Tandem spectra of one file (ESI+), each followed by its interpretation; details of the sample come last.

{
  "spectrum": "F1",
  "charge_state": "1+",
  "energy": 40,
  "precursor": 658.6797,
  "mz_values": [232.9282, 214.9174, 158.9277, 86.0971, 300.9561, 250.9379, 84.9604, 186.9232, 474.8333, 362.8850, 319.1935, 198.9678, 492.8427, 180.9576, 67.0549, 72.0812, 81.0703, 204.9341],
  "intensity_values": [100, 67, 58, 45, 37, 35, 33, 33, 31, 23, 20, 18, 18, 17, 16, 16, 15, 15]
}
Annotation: Likely inorganic or metal-containing ion. (p = 0.65) The spectrum may be mixed. Retention time: 11.7 min.

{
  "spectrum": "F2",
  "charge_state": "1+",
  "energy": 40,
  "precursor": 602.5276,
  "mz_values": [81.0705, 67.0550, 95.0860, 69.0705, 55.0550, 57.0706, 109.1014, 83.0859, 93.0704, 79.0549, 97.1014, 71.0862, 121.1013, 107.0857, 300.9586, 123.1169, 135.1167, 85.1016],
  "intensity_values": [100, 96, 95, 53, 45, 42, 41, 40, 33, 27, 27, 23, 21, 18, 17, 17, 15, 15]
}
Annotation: Low-mass fragments fit 135.1167 C10H15+, 123.1169 C9H15+, 121.1013 C9H13+, 109.1014 C8H13+, 107.0857 C8H11+, 97.1014 C7H13+, 95.0860 C7H11+, 93.0704 C7H9+, 85.1016 C6H13+, 83.0859 C6H11+, 81.0705 C6H9+, 79.0549 C6H7+, 71.0862 C5H11+, 69.0705 C5H9+, 67.0550 C5H7+, 57.0706 C4H9+, 55.0550 C4H7+. Ranked ion formulas (unconfirmed): C35H73NO4P+ (score 0.28, explains 93%); C42H68NO+ (score 0.23, explains 93%). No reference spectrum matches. Retention time: 11.3 min.

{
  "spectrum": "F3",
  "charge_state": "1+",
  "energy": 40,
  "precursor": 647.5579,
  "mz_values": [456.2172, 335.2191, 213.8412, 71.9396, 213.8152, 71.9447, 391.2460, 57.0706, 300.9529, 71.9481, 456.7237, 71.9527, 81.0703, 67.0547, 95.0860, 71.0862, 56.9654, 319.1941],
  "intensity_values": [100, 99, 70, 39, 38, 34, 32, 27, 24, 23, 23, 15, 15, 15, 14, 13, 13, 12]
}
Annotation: Low-mass fragments fit 95.0860 C7H11+, 81.0703 C6H9+, 71.0862 C5H11+, 67.0547 C5H7+, 57.0706 C4H9+. No formula scored well. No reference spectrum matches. The spectrum may be mixed. Retention time: 11.6 min.

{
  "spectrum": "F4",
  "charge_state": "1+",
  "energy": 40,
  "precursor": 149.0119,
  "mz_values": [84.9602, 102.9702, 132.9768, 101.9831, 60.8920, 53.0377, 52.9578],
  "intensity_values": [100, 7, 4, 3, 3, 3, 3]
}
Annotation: Likely inorganic or metal-containing ion. (p = 0.65). Retention time: 11.4 min.

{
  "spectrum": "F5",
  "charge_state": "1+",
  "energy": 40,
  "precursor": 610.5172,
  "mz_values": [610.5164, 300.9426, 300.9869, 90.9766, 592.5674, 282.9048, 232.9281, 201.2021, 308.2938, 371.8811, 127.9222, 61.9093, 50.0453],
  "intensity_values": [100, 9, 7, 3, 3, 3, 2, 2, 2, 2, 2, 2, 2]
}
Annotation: Likely inorganic or metal-containing ion. (p = 0.65). Retention time: 11.5 min.

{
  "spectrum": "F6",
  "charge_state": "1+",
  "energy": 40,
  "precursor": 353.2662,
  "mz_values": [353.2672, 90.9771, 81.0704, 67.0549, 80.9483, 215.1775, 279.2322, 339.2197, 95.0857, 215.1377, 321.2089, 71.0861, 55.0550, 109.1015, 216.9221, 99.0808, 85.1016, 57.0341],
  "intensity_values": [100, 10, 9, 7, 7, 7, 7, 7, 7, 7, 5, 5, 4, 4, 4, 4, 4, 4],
  "assignment": ["C19H38NaO4+ precursor", "", "C6H9+", "C5H7+", "", "", "C18H31O2+ loss of CH7NaO2", "", "C7H11+", "", "", "C5H11+", "C4H7+", "C8H13+", "", "C6H11O+", "C6H13+", "C3H5O+"]
}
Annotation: Tentative composition C19H38NaO4+. This scan alone may not settle the call. (p = 0.76). Retention time: 11.3 min.

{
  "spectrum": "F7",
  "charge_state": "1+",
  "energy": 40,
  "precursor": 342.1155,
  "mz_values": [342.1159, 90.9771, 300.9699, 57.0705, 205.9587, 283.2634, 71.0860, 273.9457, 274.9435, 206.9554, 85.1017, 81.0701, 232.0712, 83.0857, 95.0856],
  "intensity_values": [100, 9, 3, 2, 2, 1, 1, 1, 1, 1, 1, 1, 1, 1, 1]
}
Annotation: Low-mass fragments fit 95.0856 C7H11+, 85.1017 C6H13+, 83.0857 C6H11+, 81.0701 C6H9+, 71.0860 C5H11+, 57.0705 C4H9+. No formula scored well. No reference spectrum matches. Retention time: 11.4 min.

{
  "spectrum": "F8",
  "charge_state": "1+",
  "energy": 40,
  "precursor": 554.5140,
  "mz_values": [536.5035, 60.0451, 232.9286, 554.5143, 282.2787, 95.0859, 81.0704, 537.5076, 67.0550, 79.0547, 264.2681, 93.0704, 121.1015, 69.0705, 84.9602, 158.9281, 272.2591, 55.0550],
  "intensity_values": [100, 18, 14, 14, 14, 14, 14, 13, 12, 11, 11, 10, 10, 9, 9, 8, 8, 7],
  "assignment": ["C34H66NO3+ loss of H2O", "C2H6NO+", "", "C34H68NO4+ precursor", "C18H36NO+", "C7H11+", "C6H9+", "", "C5H7+", "C6H7+", "C18H34N+", "C7H9+", "C9H13+", "C5H9+", "", "", "C16H34NO2+", "C4H7+"]
}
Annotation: Likely the lipid Cer 34:1;O3 (C34H67NO4, [M+H]+). (p = 0.81). Retention time: 11.7 min.

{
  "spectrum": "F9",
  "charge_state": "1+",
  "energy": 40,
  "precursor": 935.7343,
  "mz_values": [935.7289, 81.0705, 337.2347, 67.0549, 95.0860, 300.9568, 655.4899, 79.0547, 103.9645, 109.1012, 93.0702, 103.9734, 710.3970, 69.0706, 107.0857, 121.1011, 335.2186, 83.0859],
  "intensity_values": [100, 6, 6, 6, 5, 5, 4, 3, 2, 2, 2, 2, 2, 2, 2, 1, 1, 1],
  "assignment": ["C57H100NaO8+ precursor", "C6H9+", "C18H34NaO4+", "C5H7+", "C7H11+", "", "C39H68NaO6+", "C6H7+", "", "C8H13+", "C7H9+", "", "", "C5H9+", "C8H11+", "C9H13+", "C18H32NaO4+", "C6H11+"]
}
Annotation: Tentative composition C57H100NaO8+. (p = 0.63). Retention time: 11.7 min.

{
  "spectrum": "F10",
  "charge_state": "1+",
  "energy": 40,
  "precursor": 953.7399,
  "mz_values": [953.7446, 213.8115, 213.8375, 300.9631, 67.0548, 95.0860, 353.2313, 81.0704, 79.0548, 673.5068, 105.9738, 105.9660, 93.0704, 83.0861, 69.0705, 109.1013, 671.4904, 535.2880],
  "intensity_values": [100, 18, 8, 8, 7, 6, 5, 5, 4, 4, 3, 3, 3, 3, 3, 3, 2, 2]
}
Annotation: Low-mass fragments fit 109.1013 C8H13+, 95.0860 C7H11+, 93.0704 C7H9+, 83.0861 C6H11+, 81.0704 C6H9+, 79.0548 C6H7+, 69.0705 C5H9+, 67.0548 C5H7+. No formula scored well. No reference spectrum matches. Retention time: 11.5 min.

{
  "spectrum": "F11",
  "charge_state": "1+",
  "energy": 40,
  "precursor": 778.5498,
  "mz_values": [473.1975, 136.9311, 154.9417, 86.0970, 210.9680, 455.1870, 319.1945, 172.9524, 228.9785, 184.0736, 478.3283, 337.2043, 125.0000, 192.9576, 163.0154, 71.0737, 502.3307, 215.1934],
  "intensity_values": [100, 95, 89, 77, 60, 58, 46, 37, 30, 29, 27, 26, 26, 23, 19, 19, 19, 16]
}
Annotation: Low-mass fragments fit 86.0970 C5H12N+. No formula scored well. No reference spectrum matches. The spectrum may be mixed. Retention time: 11.7 min.

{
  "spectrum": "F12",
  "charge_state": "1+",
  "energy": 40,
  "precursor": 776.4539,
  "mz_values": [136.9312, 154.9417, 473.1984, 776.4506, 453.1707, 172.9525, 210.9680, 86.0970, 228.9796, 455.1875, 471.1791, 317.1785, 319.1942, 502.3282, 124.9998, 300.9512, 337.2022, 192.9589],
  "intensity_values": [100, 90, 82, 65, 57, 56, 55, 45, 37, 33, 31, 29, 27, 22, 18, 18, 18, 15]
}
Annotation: Low-mass fragments fit 86.0970 C5H12N+. No formula scored well. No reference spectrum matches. Retention time: 11.7 min.

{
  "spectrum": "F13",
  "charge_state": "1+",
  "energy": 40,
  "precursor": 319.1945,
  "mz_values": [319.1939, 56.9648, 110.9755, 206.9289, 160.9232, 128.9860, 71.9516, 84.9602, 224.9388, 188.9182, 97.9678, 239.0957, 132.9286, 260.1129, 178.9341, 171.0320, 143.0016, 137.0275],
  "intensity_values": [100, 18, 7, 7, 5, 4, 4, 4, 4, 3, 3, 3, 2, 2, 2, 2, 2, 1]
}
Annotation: Reads as calcium adduct ion (CaC18H31O2+). (p = 0.55). Retention time: 11.6 min.

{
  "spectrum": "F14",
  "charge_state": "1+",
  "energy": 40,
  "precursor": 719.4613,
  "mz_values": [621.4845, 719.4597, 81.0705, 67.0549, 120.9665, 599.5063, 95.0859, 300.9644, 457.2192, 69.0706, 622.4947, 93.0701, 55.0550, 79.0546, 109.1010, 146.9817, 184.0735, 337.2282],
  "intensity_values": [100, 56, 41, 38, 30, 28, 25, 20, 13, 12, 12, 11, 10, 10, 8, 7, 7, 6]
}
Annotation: Precursor loses H3PO4 to 621.4845. Low-mass fragments fit 109.1010 C8H13+, 95.0859 C7H11+, 93.0701 C7H9+, 81.0705 C6H9+, 79.0546 C6H7+, 69.0706 C5H9+, 67.0549 C5H7+, 55.0550 C4H7+. No formula scored well. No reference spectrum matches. Retention time: 11.4 min.

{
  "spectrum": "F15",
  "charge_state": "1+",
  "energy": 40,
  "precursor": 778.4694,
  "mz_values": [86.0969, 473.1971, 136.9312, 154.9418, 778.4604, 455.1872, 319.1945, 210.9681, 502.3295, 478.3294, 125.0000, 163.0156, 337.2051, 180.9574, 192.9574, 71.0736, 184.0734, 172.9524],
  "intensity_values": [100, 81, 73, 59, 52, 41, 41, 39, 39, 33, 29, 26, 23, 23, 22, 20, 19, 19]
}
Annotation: Low-mass fragments fit 86.0969 C5H12N+. No formula scored well. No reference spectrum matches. The spectrum may be mixed. Retention time: 11.6 min.

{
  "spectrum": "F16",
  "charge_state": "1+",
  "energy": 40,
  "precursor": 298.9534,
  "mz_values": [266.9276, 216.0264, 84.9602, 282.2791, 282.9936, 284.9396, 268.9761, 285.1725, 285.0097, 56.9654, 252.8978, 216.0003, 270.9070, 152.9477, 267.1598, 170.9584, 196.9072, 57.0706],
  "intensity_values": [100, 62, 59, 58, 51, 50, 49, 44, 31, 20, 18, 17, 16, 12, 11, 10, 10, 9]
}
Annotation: Precursor loses CH4O to 266.9276. Low-mass fragments fit 57.0706 C4H9+. No formula scored well. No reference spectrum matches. Retention time: 11.5 min.

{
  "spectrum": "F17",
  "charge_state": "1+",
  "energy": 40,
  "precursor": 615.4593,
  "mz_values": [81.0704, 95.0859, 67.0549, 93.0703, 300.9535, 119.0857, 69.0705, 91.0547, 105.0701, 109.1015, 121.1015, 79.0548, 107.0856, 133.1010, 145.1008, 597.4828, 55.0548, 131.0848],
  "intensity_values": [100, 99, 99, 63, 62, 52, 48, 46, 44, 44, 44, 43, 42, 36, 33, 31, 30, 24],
  "assignment": ["C6H9+", "C7H11+", "C5H7+", "C7H9+", "", "C9H11+", "C5H9+", "C7H7+", "C8H9+", "C8H13+", "C9H13+", "C6H7+", "C8H11+", "C10H13+", "C11H13+", "", "C4H7+", ""]
}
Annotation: Tentative composition C36H64NaO6+. The call may need more than this one scan. (p = 0.56) The spectrum may be mixed. Retention time: 11.4 min.

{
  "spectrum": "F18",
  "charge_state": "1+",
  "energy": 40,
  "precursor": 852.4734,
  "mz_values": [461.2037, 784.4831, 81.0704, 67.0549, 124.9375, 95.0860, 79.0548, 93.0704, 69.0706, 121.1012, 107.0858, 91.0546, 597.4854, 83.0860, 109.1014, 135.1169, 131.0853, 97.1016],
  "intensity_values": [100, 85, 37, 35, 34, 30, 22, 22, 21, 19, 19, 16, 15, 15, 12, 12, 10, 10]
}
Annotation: Low-mass fragments fit 135.1169 C10H15+, 131.0853 C10H11+, 121.1012 C9H13+, 109.1014 C8H13+, 107.0858 C8H11+, 97.1016 C7H13+, 95.0860 C7H11+, 93.0704 C7H9+, 91.0546 C7H7+, 83.0860 C6H11+, 81.0704 C6H9+, 79.0548 C6H7+, 69.0706 C5H9+, 67.0549 C5H7+. No formula scored well. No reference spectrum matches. Retention time: 11.3 min.

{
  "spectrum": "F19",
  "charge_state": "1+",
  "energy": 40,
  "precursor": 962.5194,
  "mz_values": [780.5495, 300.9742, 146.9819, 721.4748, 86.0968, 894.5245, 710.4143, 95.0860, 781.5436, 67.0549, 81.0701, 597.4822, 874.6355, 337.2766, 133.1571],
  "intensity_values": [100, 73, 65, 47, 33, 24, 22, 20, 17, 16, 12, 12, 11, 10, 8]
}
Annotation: Low-mass fragments fit 95.0860 C7H11+, 86.0968 C5H12N+, 81.0701 C6H9+, 67.0549 C5H7+. No formula scored well. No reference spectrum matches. Retention time: 11.4 min.

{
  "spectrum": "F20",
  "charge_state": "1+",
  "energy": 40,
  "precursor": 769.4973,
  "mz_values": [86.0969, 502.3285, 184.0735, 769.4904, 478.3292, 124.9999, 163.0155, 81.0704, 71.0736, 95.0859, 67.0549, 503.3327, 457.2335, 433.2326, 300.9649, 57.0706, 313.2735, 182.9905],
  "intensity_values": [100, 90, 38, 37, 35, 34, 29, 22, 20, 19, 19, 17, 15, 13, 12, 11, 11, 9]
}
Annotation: Low-mass fragments fit 95.0859 C7H11+, 86.0969 C5H12N+, 81.0704 C6H9+, 67.0549 C5H7+, 57.0706 C4H9+. No formula scored well. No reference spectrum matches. The spectrum may be mixed. Retention time: 11.4 min.

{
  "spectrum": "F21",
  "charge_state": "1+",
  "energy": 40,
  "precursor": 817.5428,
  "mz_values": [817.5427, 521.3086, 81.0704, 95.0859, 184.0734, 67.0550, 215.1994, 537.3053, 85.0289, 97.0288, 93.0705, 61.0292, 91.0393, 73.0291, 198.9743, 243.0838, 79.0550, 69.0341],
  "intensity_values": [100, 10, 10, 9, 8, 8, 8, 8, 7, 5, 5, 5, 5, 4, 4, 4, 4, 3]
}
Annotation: Low-mass fragments fit 97.0288 C5H5O2+, 95.0859 C7H11+, 93.0705 C7H9+, 91.0393 C3H7O3+, 85.0289 C4H5O2+, 81.0704 C6H9+, 79.0550 C6H7+, 73.0291 C3H5O2+, 69.0341 C4H5O+, 67.0550 C5H7+, 61.0292 C2H5O2+. No formula scored well. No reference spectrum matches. Retention time: 11.4 min.

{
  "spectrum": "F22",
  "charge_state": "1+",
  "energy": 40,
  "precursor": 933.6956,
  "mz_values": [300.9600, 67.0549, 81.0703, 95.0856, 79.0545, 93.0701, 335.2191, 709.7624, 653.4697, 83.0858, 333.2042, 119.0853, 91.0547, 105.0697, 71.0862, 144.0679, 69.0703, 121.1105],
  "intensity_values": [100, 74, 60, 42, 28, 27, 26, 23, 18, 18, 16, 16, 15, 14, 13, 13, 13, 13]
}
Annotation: Low-mass fragments fit 119.0853 C9H11+, 105.0697 C8H9+, 95.0856 C7H11+, 93.0701 C7H9+, 91.0547 C7H7+, 83.0858 C6H11+, 81.0703 C6H9+, 79.0545 C6H7+, 71.0862 C5H11+, 69.0703 C5H9+, 67.0549 C5H7+. No formula scored well. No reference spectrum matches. Retention time: 11.7 min.

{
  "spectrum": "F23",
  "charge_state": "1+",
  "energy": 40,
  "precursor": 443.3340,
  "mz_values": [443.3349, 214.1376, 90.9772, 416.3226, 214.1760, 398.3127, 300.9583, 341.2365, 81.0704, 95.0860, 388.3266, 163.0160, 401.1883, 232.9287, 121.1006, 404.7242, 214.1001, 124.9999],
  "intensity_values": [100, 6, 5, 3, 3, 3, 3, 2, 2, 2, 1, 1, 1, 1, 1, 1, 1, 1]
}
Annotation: Precursor loses CH3NO to 398.3127. Low-mass fragments fit 95.0860 C7H11+, 81.0704 C6H9+. No formula scored well. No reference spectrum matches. Retention time: 11.4 min.

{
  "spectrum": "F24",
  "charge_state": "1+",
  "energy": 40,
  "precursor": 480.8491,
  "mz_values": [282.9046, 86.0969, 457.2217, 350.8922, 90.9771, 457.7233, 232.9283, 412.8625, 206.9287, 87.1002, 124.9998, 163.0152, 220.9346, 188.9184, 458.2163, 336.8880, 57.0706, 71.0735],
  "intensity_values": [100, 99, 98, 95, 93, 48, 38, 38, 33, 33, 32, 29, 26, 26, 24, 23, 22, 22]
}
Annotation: Low-mass fragments fit 86.0969 C5H12N+, 57.0706 C4H9+. No formula scored well. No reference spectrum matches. The spectrum may be mixed. Retention time: 11.5 min.

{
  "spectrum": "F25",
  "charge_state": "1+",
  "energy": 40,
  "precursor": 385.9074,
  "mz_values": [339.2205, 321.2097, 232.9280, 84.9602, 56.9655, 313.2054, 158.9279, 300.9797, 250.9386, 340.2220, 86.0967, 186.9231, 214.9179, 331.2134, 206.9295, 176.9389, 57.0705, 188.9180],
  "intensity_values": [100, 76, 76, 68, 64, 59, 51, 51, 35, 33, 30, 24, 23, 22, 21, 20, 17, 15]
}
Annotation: Low-mass fragments fit 86.0967 C5H12N+, 57.0705 C4H9+. No formula scored well. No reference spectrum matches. Retention time: 11.7 min.

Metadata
Source: Triticum aestivum
Acquired on: Thermo Q Exactive HF-X Orbitrap
Run details: method: positive polarity, C18; strain: Zhoumai 22; extract: 80% methanol; material: grain; chromatography: Reversed phase; Thermo Hypersil GOLD C18 (100 x 2.1mm, 1.9um); cultivar: ZM22
Project: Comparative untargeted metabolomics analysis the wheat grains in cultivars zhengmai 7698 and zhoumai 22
